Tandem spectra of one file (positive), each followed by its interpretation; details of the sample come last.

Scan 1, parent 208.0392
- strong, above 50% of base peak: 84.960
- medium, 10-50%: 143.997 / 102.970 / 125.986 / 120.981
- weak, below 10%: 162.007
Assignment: Reads as calcium adduct ion (CaC7H10N3O2+). RT = 3.0 min

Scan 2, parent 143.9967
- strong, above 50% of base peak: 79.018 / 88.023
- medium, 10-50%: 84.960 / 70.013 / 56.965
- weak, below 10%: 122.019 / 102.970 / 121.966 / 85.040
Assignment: Fragments with one fitting formula: 79.018 C5H3O+. Formula: undetermined. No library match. RT = 3.0 min

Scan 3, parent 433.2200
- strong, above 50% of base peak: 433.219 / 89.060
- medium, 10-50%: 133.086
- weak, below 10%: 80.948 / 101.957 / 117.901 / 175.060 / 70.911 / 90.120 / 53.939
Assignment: Best ion formula, uncertain: C22H34NaO7+. A better scan would help confirm this. RT = 3.0 min.
Peak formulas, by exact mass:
  89.060 = C4H9O2+
  133.086 = C6H13O3+
  175.060 = C7H11O5+
  433.219 = precursor

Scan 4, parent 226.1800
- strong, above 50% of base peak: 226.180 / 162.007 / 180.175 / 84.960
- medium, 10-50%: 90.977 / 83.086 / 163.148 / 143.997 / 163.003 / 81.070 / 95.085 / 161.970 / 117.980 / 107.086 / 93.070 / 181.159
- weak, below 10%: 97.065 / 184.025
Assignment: Best ion formula, uncertain: C13H24NO2+. RT = 3.0 min

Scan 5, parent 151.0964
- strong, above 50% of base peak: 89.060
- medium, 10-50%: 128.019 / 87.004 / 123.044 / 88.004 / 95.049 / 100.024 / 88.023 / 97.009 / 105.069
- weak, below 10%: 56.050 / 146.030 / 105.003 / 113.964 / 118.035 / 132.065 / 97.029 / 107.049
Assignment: Tentatively Triethylene glycol, OCCOCCOCCO (C6H14O4, [M+H]+). Much of the strong signal is not assigned to this ion. RT = 3.0 min

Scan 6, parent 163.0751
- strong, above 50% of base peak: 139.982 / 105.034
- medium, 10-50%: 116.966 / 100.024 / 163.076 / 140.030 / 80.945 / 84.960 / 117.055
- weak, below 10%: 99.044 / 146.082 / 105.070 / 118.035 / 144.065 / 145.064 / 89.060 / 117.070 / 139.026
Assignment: Ion formula C10H11O2+; adduct and structure open. A better scan would help confirm this. Much of the strong signal is not assigned to this ion. RT = 3.1 min

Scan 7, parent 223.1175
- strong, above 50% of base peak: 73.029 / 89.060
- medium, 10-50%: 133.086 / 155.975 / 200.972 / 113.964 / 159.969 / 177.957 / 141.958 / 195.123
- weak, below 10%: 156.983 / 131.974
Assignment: Tentatively 2-[2-[2-(2-hydroxyethoxy)ethoxy]ethoxy]ethyl formate, O=COCCOCCOCCOCCO (C9H18O6, [M+H]+). RT = 3.1 min.
Possible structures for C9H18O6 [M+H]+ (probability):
  0.51 2-[2-[2-(2-hydroxyethoxy)ethoxy]ethoxy]ethyl formate, O=COCCOCCOCCOCCO
  0.49 none of these
Peak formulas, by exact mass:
  73.029 = C3H5O2+ (loss of C6H14O4)
  89.060 = C4H9O2+ (loss of C5H10O4)
  133.086 = C6H13O3+ (loss of C3H6O3)
  195.123 = C8H19O5+ (loss of CO)

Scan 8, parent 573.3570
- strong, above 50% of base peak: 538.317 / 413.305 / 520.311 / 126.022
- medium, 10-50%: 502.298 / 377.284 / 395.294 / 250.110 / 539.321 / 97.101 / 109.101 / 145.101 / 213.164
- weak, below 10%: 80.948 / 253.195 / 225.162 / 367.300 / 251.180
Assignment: C29H53N2O7S+; most likely C29H49NO7S as [M+NH4]+. No structure assigned. RT = 3.1 min.
Peak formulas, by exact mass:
  97.101 = C7H13+
  109.101 = C8H13+
  126.022 = C2H8NO3S+
  145.101 = C11H13+
  213.164 = C16H21+
  250.110 = C10H20NO4S+
  251.180 = C19H23+
  253.195 = C19H25+
  367.300 = C26H39O+
  413.305 = C27H41O3+ (loss of C2H12N2O4S)
  502.298 = C29H44NO4S+ (loss of H9NO3)
  520.311 = C29H46NO5S+ (loss of 2 H2O + NH3)

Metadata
Source given for the study: environmental samples
Instrument: Q Exactive
Preparation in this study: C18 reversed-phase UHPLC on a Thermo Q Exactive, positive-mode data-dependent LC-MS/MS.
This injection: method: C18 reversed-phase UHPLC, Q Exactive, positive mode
Title: EMP 500 Metabolomics
